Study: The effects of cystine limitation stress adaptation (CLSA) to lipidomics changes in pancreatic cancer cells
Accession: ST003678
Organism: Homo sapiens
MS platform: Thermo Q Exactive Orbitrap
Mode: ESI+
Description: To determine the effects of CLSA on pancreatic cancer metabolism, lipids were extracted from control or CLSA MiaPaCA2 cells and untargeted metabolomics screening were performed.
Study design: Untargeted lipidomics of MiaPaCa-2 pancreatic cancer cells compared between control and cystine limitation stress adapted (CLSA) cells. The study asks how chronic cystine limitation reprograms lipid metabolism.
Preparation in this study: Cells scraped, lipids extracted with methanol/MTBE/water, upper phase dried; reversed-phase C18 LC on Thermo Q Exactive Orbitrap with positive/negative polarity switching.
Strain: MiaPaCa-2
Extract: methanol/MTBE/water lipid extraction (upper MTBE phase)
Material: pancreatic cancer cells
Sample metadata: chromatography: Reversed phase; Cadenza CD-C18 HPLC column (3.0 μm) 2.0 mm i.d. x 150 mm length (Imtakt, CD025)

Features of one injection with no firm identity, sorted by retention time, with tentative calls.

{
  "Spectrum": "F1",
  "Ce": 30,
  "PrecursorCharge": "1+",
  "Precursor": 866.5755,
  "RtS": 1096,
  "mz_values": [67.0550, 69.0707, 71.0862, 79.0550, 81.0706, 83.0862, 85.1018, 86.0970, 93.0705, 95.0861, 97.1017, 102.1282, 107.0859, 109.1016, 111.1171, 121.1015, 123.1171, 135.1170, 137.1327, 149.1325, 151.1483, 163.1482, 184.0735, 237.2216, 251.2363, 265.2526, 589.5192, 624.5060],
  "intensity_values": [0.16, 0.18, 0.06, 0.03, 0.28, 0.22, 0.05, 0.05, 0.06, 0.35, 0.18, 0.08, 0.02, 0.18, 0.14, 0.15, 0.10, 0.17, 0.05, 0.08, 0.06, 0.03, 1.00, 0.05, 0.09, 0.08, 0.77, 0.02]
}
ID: Ion formula probably C44H85NO13P+. (p = 0.74).
Assigned peaks: m/z 67.0550 C5H7+; m/z 69.0707 C5H9+; m/z 71.0862 C5H11+; m/z 81.0706 C6H9+; m/z 83.0862 C6H11+; m/z 85.1018 C6H13+; m/z 93.0705 C7H9+; m/z 95.0861 C7H11+; m/z 97.1017 C7H13+; m/z 109.1016 C8H13+; m/z 111.1171 C8H15+; m/z 121.1015 C9H13+; m/z 123.1171 C9H15+; m/z 135.1170 C10H15+; m/z 137.1327 C10H17+; m/z 149.1325 C11H17+; m/z 151.1483 C11H19+; m/z 184.0735 C5H15NO4P+; m/z 237.2216 C16H29O+; m/z 251.2363 C17H31O+; m/z 265.2526 C18H33O+; m/z 589.5192 C38H69O4+

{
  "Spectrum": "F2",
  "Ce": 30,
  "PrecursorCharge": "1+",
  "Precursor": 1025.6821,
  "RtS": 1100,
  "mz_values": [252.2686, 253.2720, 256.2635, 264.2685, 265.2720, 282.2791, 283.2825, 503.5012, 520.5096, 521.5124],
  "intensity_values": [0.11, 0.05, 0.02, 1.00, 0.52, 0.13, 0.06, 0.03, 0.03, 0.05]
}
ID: Tentatively CCCCCCCCCCCCCCCCCCCCCCCC=CC(O)C(COC1OC(CO)C(OC2OC(CO)C(OC3OC(CO)C(O)C(O)C3O)C(O)C2O)C(O)C1O)NC(=O)CCCCC or a related isomer (C52H97NO18, [M+H]+). Class: Sphingolipids. What was isolated is the M+1 isotope of that ion. (p = 0.51)

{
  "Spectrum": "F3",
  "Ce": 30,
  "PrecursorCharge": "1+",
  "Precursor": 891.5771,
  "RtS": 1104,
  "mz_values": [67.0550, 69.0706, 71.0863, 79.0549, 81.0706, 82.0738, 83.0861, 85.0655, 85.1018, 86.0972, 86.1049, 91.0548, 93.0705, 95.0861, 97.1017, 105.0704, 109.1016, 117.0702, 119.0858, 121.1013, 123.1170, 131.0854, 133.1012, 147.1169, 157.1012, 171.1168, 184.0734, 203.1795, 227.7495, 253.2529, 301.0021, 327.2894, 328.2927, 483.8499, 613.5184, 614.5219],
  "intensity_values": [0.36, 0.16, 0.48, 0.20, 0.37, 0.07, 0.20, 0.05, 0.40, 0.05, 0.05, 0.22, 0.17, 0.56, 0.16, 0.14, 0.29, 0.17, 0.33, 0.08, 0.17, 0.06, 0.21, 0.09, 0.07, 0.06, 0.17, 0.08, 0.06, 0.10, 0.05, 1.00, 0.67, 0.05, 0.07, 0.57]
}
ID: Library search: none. Formula: undetermined. Fragments with one fitting formula: 171.1168 C13H15+, 157.1012 C12H13+, 147.1169 C11H15+, 133.1012 C10H13+, 131.0854 C10H11+, 123.1170 C9H15+, 121.1013 C9H13+, 119.0858 C9H11+, 117.0702 C9H9+, 109.1016 C8H13+, 105.0704 C8H9+, 97.1017 C7H13+, 95.0861 C7H11+, 93.0705 C7H9+, 91.0548 C7H7+, 86.0972 C5H12N+, 85.1018 C6H13+, 85.0655 C5H9O+, 83.0861 C6H11+, 81.0706 C6H9+, 79.0549 C6H7+, 71.0863 C5H11+, 69.0706 C5H9+, 67.0550 C5H7+.
